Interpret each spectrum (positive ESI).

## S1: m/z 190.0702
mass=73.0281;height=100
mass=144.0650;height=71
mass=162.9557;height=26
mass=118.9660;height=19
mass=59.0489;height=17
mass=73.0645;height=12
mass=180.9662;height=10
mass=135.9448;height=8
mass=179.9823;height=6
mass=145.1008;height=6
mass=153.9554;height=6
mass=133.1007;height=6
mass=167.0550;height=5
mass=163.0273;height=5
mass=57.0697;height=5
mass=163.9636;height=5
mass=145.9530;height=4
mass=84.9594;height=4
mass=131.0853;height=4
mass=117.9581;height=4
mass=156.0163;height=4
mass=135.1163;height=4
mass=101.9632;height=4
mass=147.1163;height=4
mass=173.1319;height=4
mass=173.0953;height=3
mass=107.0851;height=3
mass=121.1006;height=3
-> Ion C7H12NO5+, likely [M+H]+ of C7H11NO5; structure open. Elutes at 33.9 min.
Peaks:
- 57.0697: C4H9+ (C3H3NO5 lost)
- 59.0489: C3H7O+ (C4H5NO4 lost)
- 73.0281: C3H5O2+ (C4H7NO3 lost)
- 73.0645: C4H9O+ (C3H3NO4 lost)
- 144.0650: C6H10NO3+ (CH2O2 lost)

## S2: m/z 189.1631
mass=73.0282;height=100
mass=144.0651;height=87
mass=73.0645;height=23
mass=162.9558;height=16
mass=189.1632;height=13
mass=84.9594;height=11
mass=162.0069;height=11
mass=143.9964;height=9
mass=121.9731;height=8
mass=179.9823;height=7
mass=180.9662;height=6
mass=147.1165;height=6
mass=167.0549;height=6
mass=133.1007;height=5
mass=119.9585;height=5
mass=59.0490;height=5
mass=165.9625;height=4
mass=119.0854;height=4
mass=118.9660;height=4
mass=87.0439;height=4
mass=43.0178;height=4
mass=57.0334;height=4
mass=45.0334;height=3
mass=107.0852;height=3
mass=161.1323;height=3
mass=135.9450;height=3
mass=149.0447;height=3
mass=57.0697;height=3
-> Tentative composition C14H21+. May be an in-source fragment. Much of the strong signal is not assigned to this ion. Elutes at 34.0 min.

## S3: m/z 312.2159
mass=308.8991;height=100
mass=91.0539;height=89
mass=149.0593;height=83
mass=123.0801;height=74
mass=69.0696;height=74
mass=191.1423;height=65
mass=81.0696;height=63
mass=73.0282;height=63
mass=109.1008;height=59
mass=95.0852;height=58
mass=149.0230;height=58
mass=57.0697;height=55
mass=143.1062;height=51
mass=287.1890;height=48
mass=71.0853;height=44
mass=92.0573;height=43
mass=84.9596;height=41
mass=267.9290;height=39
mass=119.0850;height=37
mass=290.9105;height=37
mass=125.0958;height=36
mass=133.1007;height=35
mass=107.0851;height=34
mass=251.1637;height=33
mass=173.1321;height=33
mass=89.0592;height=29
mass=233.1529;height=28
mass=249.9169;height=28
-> Tentative composition C17H30NO4+. Elutes at 34.0 min.
Peaks:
- 57.0697: C4H9+
- 69.0696: C5H9+
- 71.0853: C5H11+
- 73.0282: C3H5O2+
- 81.0696: C6H9+
- 91.0539: C7H7+
- 95.0852: C7H11+
- 107.0851: C8H11+
- 109.1008: C8H13+
- 119.0850: C9H11+ (C8H19NO4 lost)
- 123.0801: C8H11O+ (C9H19NO3 lost)
- 125.0958: C8H13O+ (C9H17NO3 lost)
- 133.1007: C10H13+ (C7H17NO4 lost)
- 143.1062: C8H15O2+ (C9H15NO2 lost)
- 149.0230: C8H5O3+ (C9H25NO lost)
- 149.0593: C9H9O2+ (C8H21NO2 lost)
- 191.1423: C13H19O+ (C4H11NO3 lost)
- 233.1529: C15H21O2+ (C2H9NO2 lost)
- 251.1637: C15H23O3+ (C2H7NO lost)

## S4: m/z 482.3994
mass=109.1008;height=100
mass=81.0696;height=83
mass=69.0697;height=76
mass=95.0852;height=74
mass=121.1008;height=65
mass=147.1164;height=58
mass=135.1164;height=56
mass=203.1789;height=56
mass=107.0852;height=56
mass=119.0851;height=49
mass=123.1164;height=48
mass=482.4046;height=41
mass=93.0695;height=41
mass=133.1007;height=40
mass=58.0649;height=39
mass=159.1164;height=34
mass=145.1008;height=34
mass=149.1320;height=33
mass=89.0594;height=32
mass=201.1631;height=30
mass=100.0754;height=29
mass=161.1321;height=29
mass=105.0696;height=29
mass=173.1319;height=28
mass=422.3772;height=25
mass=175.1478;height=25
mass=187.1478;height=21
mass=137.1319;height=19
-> By mass alone: 173.1319 C13H17+, 161.1321 C12H17+, 159.1164 C12H15+, 149.1320 C11H17+, 147.1164 C11H15+, 145.1008 C11H13+, 137.1319 C10H17+, 135.1164 C10H15+, 133.1007 C10H13+, 123.1164 C9H15+, 121.1008 C9H13+, 119.0851 C9H11+, 109.1008 C8H13+, 107.0852 C8H11+, 105.0696 C8H9+, 100.0754 C5H10NO+, 95.0852 C7H11+, 93.0695 C7H9+, 89.0594 C4H9O2+, 81.0696 C6H9+, 69.0697 C5H9+, 58.0649 C3H8N+. Often a marker: 89.0594 (polyethylene glycol unit); isomers are possible. No formula scored well. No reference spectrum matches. Elutes at 34.0 min.

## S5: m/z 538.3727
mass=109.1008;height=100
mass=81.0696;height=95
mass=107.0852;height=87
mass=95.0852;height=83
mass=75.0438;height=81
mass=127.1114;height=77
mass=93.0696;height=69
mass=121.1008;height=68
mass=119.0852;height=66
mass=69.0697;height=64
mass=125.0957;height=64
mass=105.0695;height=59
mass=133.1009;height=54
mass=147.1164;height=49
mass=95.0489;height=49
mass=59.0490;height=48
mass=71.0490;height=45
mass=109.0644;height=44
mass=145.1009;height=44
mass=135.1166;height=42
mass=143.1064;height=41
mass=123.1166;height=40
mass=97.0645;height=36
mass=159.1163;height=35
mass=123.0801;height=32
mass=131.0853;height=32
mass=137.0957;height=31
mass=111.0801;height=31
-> Ranked ion formulas (unconfirmed): C30H52NO7+ (100% of fragment height). Under C30H52NO7+: fragments: 159.1163 C12H15+, 147.1164 C11H15+, 145.1009 C11H13+, 143.1064 C8H15O2+, 137.0957 C9H13O+, 135.1166 C10H15+, 133.1009 C10H13+, 131.0853 C10H11+, 127.1114 C8H15O+, 125.0957 C8H13O+, 123.1166 C9H15+, 123.0801 C8H11O+, 121.1008 C9H13+, 119.0852 C9H11+, 111.0801 C7H11O+, 109.1008 C8H13+, 109.0644 C7H9O+, 107.0852 C8H11+, 105.0695 C8H9+, 97.0645 C6H9O+, 95.0852 C7H11+, 95.0489 C6H7O+, 93.0696 C7H9+, 81.0696 C6H9+, 75.0438 C3H7O2+, 71.0490 C4H7O+, 69.0697 C5H9+, 59.0490 C3H7O+. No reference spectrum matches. Elutes at 34.0 min.

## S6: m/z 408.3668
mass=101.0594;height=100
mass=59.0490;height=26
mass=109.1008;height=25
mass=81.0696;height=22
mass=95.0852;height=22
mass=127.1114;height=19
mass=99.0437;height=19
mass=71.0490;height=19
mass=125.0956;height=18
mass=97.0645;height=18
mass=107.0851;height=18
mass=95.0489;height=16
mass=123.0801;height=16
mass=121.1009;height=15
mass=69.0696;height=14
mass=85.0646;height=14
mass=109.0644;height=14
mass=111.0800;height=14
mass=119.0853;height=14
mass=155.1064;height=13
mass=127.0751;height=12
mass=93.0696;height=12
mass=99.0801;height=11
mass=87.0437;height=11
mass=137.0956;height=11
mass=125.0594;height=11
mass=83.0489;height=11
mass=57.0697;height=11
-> Ion C22H50NO5+, likely [M+NH4]+ of C22H46O5; structure open. This scan alone may not settle the call. Elutes at 34.0 min.
Peaks:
- 57.0697: C4H9+
- 59.0490: C3H7O+
- 69.0696: C5H9+
- 71.0490: C4H7O+
- 81.0696: C6H9+
- 83.0489: C5H7O+
- 85.0646: C5H9O+
- 87.0437: C4H7O2+
- 93.0696: C7H9+
- 95.0489: C6H7O+
- 95.0852: C7H11+
- 97.0645: C6H9O+
- 99.0437: C5H7O2+
- 99.0801: C6H11O+
- 101.0594: C5H9O2+
- 107.0851: C8H11+
- 109.0644: C7H9O+
- 109.1008: C8H13+
- 111.0800: C7H11O+
- 119.0853: C9H11+
- 121.1009: C9H13+
- 123.0801: C8H11O+
- 125.0594: C7H9O2+
- 125.0956: C8H13O+
- 127.0751: C7H11O2+
- 127.1114: C8H15O+
- 137.0956: C9H13O+
- 155.1064: C9H15O2+
Possible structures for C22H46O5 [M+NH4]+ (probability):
- 2-[2-[2-(2-tetradecoxyethoxy)ethoxy]ethoxy]ethanol, CCCCCCCCCCCCCCOCCOCCOCCOCCO (0.38)
- something else (0.62)

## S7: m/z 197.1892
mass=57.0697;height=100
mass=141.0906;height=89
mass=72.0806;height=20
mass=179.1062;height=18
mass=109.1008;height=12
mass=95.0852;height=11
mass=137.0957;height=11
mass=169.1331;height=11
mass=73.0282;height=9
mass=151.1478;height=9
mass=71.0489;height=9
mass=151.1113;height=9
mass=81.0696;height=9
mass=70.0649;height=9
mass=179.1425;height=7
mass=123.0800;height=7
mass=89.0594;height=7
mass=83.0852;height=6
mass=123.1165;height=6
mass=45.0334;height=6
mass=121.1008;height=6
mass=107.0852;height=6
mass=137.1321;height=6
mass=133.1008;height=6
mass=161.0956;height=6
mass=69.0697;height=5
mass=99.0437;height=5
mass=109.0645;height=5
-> Composition C13H25O+; not identified further. Elutes at 34.0 min.

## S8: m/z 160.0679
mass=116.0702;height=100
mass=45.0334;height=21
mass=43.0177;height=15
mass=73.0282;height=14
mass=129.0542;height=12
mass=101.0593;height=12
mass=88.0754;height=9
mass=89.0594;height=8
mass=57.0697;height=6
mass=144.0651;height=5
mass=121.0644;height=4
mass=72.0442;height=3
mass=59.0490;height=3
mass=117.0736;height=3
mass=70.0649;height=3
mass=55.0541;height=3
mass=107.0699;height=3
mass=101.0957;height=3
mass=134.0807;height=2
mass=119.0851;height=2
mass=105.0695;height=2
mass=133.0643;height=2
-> Tentative composition C7H11O4+. What was isolated is the M+1 isotope of that ion. Elutes at 34.0 min.

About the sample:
Species: Archangium primigenium
Mass spectrometer: Orbitrap Fusion
Sample metadata: method: Orbitrap Fusion
Project: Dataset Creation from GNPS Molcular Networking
